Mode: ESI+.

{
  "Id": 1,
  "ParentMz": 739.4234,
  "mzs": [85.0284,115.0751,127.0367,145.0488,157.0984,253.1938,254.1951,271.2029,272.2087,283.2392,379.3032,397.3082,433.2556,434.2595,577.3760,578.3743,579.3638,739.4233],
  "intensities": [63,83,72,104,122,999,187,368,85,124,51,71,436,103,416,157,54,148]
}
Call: [M+H-H2O]+ of C39H64O14; a weak lead is CC(CCC1(O)OC2CC3C4CC=C5CC(OC6OC(CO)C(O)C(O)C6O)CCC5(C)C4CCC3(C)C2C1C)COC1OC(CO)C(O)C(O)C1O or something close to it. Likely class: Steroids and steroid derivatives. Elutes at 4.7 min.
Candidates, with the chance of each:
  CC(CCC1(O)OC2CC3C4CC=C5CC(OC6OC(CO)C(O)C(O)C6O)CCC5(C)C4CCC3(C)C2C1C)COC1OC(CO)C(O)C(O)C1O as [M+H-H2O]+ 13%
  Funkioside C, CC1CCC2(OC1)OC1CC3C4CC=C5CC(OC6OC(CO)C(OC7OC(CO)C(O)C(O)C7O)C(O)C6O)CCC5(C)C4CCC3(C)C1C2C as [M+H]+ 13%
  Melongoside F, CC1CCC2(OC1)OC1CC3C4CC=C5CC(OC6OC(CO)C(O)C(O)C6OC6OC(CO)C(O)C(O)C6O)CCC5(C)C4CCC3(C)C1C2C as [M+H]+ 7%
  CC1CCC2(OC1)OC1CC3C4CC=C5CC(OC6OC(CO)C(O)C(OC7OC(CO)C(O)C(O)C7O)C6O)CCC5(C)C4CCC3(C)C1C2C as [M+H]+ 4%
  other 63%
Annotated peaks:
  739.4233 = precursor
  579.3638 = C36H51O6+
  577.3760 = C33H53O8+
  433.2556 = C25H37O6+
  397.3082 = C27H41O2+
  379.3032 = C20H43O6+
  283.2392 = C21H31+
  271.2029 = C19H27O+
  253.1938 = C19H25+
  145.0488 = C6H9O4+
  127.0367 = C6H7O3+
  115.0751 = C6H11O2+
  85.0284 = C4H5O2+

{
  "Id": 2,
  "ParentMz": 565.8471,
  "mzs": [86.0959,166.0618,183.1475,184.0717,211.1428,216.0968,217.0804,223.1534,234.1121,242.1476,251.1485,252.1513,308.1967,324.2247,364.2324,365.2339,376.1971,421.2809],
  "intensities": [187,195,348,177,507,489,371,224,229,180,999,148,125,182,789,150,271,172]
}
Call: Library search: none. No formula scored well. Fragments with one fitting formula: 86.0959 C5H12N+. Elutes at 4.7 min.

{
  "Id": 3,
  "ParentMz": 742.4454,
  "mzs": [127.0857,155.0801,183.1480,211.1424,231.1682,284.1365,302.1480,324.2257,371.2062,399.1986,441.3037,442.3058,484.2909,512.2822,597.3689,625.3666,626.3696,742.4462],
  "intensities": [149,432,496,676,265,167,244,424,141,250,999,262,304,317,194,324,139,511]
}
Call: [M+H]+ of C38H59N7O8; a weak lead is CCC(C)C(NC(=O)C1CCCN1C(=O)C(Cc1ccccc1)NC(=O)C1CCCN1C(=O)CN)C(=O)NC(CC(C)C)C(=O)NC(C(=O)O)C(C)C or something close to it. Likely class: Polypeptides. Elutes at 4.7 min.
Candidates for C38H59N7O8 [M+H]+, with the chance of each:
  CCC(C)C(NC(=O)C(NC(=O)C1CCCN1C(=O)C(Cc1ccccc1)NC(=O)C1CCCN1C(=O)CN)C(C)CC)C(=O)NC(C(=O)O)C(C)C 30%
  CCC(C)C(NC(=O)C1CCCN1C(=O)C(Cc1ccccc1)NC(=O)C1CCCN1C(=O)CN)C(=O)NC(CC(C)C)C(=O)NC(C(=O)O)C(C)C 25%
  other 45%
Annotated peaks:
  742.4462 = precursor
  231.1682 = C11H23N2O3+
  211.1424 = C11H19N2O2+
  183.1480 = C10H19N2O+
  155.0801 = C7H11N2O2+
  127.0857 = C6H11N2O+

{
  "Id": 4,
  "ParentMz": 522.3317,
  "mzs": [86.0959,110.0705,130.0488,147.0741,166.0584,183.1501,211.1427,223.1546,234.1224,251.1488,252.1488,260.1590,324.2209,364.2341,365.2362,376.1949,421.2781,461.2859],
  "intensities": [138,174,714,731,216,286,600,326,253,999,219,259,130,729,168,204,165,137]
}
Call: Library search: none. No formula scored well. Fragments with one fitting formula: 86.0959 C5H12N+. Elutes at 4.8 min.

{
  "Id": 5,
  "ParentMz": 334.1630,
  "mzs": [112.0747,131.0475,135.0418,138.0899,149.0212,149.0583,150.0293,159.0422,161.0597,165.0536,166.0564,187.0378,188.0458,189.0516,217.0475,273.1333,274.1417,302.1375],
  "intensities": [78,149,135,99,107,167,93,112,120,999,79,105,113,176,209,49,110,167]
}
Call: Tentatively COC(c1ccc2c(c1)OCO2)C(O)C=CC(=O)N1CCCCC1 (C18H23NO5, [M+H]+). Likely class: Benzodioxoles. Elutes at 4.9 min.
Candidates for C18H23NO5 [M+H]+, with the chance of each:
  COC(c1ccc2c(c1)OCO2)C(O)C=CC(=O)N1CCCCC1 56%
  other 44%
Annotated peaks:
  302.1375 = C17H20NO4+ loss of CH4O
  274.1417 = C16H20NO3+ loss of C2H4O2
  217.0475 = C12H9O4+
  187.0378 = C11H7O3+
  165.0536 = C9H9O3+
  161.0597 = C10H9O2+
  159.0422 = C10H7O2+
  149.0583 = C9H9O2+
  149.0212 = C8H5O3+
  138.0899 = C8H12NO+
  131.0475 = C9H7O+
  112.0747 = C6H10NO+

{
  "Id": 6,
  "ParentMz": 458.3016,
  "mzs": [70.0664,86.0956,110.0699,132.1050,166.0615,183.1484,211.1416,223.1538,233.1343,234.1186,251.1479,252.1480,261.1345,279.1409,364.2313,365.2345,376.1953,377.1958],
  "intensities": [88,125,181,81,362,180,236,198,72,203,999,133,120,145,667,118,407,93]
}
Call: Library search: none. No formula scored well. Fragments with one fitting formula: 86.0956 C5H12N+, 70.0664 C4H8N+. Elutes at 4.9 min.

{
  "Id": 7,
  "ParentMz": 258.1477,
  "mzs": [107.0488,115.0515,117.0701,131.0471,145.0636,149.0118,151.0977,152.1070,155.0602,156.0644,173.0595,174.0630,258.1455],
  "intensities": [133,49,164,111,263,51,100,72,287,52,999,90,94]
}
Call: Tentatively Coumaperine, O=C(C=CC=Cc1ccc(O)cc1)N1CCCCC1 (C16H19NO2, [M+H]+). Elutes at 5.2 min.
Candidates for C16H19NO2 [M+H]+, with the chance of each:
  Coumaperine, O=C(C=CC=Cc1ccc(O)cc1)N1CCCCC1 51%
  5-(3-hydroxyphenyl)-1-piperidin-1-ylpenta-2,4-dien-1-one, O=C(C=CC=Cc1cccc(O)c1)N1CCCCC1 5%
  other 44%
Annotated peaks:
  258.1455 = precursor
  173.0595 = C11H9O2+ loss of C5H11N
  152.1070 = C9H14NO+
  145.0636 = C10H9O+
  131.0471 = C9H7O+
  117.0701 = C9H9+
  107.0488 = C7H7O+

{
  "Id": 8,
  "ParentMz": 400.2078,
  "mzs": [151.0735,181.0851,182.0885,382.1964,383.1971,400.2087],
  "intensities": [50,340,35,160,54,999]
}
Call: Tentative composition C21H31NNaO5+. Elutes at 5.4 min.
Annotated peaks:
  400.2087 = precursor
  382.1964 = C21H29NNaO4+ loss of H2O

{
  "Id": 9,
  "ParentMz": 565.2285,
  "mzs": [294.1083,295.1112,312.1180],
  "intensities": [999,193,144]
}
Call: Tentative composition C32H34N2NaO6+. Elutes at 5.6 min.
Annotated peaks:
  312.1180 = C16H19NNaO4+

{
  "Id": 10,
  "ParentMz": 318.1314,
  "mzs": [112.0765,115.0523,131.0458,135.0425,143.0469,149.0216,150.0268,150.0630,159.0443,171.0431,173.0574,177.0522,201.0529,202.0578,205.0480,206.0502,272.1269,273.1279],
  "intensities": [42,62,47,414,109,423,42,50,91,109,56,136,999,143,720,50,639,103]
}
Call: Tentatively Piperodione, O=C(CCC(=O)c1ccc2c(c1)OCO2)C(=O)N1CCCCC1 (C17H19NO5, [M+H]+). Elutes at 5.6 min.
Candidates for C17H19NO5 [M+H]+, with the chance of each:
  Piperodione, O=C(CCC(=O)c1ccc2c(c1)OCO2)C(=O)N1CCCCC1 56%
  CC(C)C(NC(=O)C=CC=Cc1ccc2c(c1)OCO2)C(=O)O 3%
  other 41%
Annotated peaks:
  272.1269 = C16H18NO3+ loss of CH2O2
  205.0480 = C11H9O4+
  201.0529 = C12H9O3+
  177.0522 = C10H9O3+
  173.0574 = C11H9O2+
  171.0431 = C11H7O2+
  159.0443 = C10H7O2+
  149.0216 = C8H5O3+
  143.0469 = C10H7O+
  135.0425 = C8H7O2+
  115.0523 = C9H7+
  112.0765 = C6H10NO+

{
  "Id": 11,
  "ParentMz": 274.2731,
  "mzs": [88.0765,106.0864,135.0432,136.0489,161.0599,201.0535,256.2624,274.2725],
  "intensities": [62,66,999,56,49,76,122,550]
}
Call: The ion is C16H36NO2+. Elutes at 5.8 min.

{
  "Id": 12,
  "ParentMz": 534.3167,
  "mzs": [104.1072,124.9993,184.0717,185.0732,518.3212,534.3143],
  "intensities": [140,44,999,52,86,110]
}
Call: A weak lead: PC 18:2, C26H48NO8P, [M+H]+. Elutes at 5.9 min.
Annotated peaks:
  534.3143 = precursor
  184.0717 = C5H15NO4P+
  124.9993 = C2H6O4P+
  104.1072 = C5H14NO+

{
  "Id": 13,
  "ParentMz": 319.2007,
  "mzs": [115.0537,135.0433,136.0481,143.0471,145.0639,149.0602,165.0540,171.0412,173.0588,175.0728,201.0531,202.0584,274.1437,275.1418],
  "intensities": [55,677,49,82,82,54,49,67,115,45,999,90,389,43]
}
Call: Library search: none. Ranked ion formulas (unconfirmed): C18H27N2O3+ (score 0.26, explains 60%). Neutral losses: C2H7N to 274.1437. Elutes at 5.9 min.

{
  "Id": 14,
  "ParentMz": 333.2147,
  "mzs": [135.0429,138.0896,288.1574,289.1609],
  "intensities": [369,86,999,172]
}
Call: Tentative composition C19H29N2O3+. Elutes at 5.9 min.
Annotated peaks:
  288.1574 = C17H22NO3+ loss of C2H7N
  138.0896 = C8H12NO+
  135.0429 = C8H7O2+

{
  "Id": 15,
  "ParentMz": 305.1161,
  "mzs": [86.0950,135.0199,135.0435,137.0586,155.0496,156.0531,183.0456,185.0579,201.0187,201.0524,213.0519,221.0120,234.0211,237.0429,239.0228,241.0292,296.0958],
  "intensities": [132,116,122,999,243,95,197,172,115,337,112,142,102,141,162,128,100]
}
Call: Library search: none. Ranked ion formulas (unconfirmed): C12H21N2O5S+ (score 0.11, explains 75%). Fragments with one fitting formula: 86.0950 C5H12N+. Elutes at 6.1 min.

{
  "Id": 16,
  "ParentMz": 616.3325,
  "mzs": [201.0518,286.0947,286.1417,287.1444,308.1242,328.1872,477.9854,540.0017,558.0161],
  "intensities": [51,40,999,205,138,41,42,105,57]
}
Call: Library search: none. Ranked ion formulas (unconfirmed): C30H50NO12+ (score 0.09, explains 68%). Elutes at 6.1 min.

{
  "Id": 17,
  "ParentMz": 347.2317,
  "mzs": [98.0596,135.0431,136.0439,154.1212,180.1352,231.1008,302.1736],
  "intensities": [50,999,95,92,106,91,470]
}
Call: Likely formula C20H30N2O3 ([M+H]+, ion C20H31N2O3+). Likely class: Benzodioxoles. Elutes at 6.2 min.
Annotated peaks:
  302.1736 = C18H24NO3+ loss of C2H7N
  231.1008 = C14H15O3+
  154.1212 = C9H16NO+
  135.0431 = C8H7O2+
  98.0596 = C5H8NO+

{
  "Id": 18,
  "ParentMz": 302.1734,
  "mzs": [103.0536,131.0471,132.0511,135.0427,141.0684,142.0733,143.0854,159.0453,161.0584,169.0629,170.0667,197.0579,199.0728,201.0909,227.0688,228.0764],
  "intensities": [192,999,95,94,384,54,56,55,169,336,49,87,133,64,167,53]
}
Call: Tentative composition C18H24NO3+. Elutes at 6.3 min.
Annotated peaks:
  201.0909 = C13H13O2+
  199.0728 = C13H11O2+
  169.0629 = C12H9O+
  161.0584 = C10H9O2+
  159.0453 = C10H7O2+
  143.0854 = C11H11+
  141.0684 = C11H9+
  135.0427 = C8H7O2+
  131.0471 = C9H7O+
  103.0536 = C8H7+

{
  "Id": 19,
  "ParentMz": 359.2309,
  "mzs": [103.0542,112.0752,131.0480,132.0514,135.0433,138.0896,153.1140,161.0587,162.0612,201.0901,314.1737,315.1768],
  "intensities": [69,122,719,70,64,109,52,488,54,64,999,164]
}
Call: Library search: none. Ranked ion formulas (unconfirmed): C21H31N2O3+ (score 0.34, explains 90%). Neutral losses: C2H7N to 314.1737. Elutes at 6.5 min.

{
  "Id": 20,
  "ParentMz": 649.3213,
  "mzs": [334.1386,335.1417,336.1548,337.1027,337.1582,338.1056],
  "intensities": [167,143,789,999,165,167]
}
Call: Tentative composition C38H46N2NaO6+. Elutes at 6.5 min.
Annotated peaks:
  334.1386 = C19H21NNaO3+

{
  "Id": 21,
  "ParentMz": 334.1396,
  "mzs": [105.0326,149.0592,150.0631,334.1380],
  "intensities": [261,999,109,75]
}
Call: Tentatively Piperettine, O=C(C=CC=CC=Cc1ccc2c(c1)OCO2)N1CCCCC1 (C19H21NO3, [M+Na]+). Likely class: Benzodioxoles. Another ion of the same compound would help confirm this. Elutes at 6.5 min.
Annotated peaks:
  334.1380 = precursor
  149.0592 = C9H9O2+

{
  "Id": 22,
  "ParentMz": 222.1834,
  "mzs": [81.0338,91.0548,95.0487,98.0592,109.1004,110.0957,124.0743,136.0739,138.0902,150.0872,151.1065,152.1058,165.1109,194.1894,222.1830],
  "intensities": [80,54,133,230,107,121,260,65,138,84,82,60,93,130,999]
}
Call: Probably FA 10:2 amide of pyrrolidine, C14H23NO, as [M+H]+. Elutes at 6.6 min.
Annotated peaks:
  222.1830 = precursor
  194.1894 = C13H24N+ loss of CO
  152.1058 = C9H14NO+ loss of C5H10
  138.0902 = C8H12NO+ loss of C6H12
  136.0739 = C8H10NO+ loss of C6H14
  124.0743 = C7H10NO+ loss of C7H14
  110.0957 = C7H12N+
  109.1004 = C8H13+
  98.0592 = C5H8NO+
  95.0487 = C6H7O+
  91.0548 = C7H7+
  81.0338 = C5H5O+

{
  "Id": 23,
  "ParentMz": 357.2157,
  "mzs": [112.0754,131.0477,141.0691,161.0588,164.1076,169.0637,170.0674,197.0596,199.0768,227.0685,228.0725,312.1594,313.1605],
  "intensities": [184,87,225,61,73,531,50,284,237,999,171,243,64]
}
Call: Likely formula C21H28N2O3 ([M+H]+, ion C21H29N2O3+). Likely class: Benzodioxoles. Elutes at 6.6 min.
Annotated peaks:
  312.1594 = C19H22NO3+ loss of C2H7N
  227.0685 = C14H11O3+
  199.0768 = C13H11O2+
  197.0596 = C13H9O2+
  169.0637 = C12H9O+
  164.1076 = C10H14NO+
  161.0588 = C10H9O2+
  141.0691 = C11H9+
  131.0477 = C9H7O+
  112.0754 = C6H10NO+

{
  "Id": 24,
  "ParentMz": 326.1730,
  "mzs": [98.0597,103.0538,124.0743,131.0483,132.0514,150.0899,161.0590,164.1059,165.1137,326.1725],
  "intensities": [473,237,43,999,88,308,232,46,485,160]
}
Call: Likely O=C(C=CC=CCCC=Cc1ccc2c(c1)OCO2)N1CCCC1 (C20H23NO3, [M+H]+). Likely class: Benzodioxoles. Elutes at 6.6 min.
Candidates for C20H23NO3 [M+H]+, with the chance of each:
  O=C(C=CC=CCCC=Cc1ccc2c(c1)OCO2)N1CCCC1 70%
  other 30%
Annotated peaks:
  326.1725 = precursor
  164.1059 = C10H14NO+ (*CC=CC=CC(=O)N1CCCC1)
  161.0590 = C10H9O2+ (*CC=Cc1ccc2c(c1)OCO2)
  150.0899 = C9H12NO+ (*C=CC=CC(=O)N1CCCC1)
  131.0483 = C9H7O+
  124.0743 = C7H10NO+ (*C=CC(=O)N1CCCC1)
  103.0538 = C8H7+
  98.0597 = C5H8NO+ (*C(=O)N1CCCC1)

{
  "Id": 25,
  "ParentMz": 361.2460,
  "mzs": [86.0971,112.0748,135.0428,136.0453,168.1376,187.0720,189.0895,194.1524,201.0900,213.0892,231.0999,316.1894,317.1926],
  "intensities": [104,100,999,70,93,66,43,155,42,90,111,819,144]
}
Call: Likely formula C21H32N2O3 ([M+H]+, ion C21H33N2O3+). Likely class: Benzodioxoles. Elutes at 6.7 min.
Annotated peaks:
  316.1894 = C19H26NO3+ loss of C2H7N
  231.0999 = C14H15O3+
  201.0900 = C13H13O2+
  194.1524 = C12H20NO+
  189.0895 = C12H13O2+
  168.1376 = C10H18NO+
  135.0428 = C8H7O2+
  112.0748 = C6H10NO+
  86.0971 = C5H12N+

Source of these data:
Source given for the study: food metagenome
Mass spectrometer: maXis
Preparation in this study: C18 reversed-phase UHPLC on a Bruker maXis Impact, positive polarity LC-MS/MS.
Sample: setting: food; material: steak crostini steak; method: maXis Impact C18 RP-UHPLC positive mode
Study: GFOP CMI workshop test data
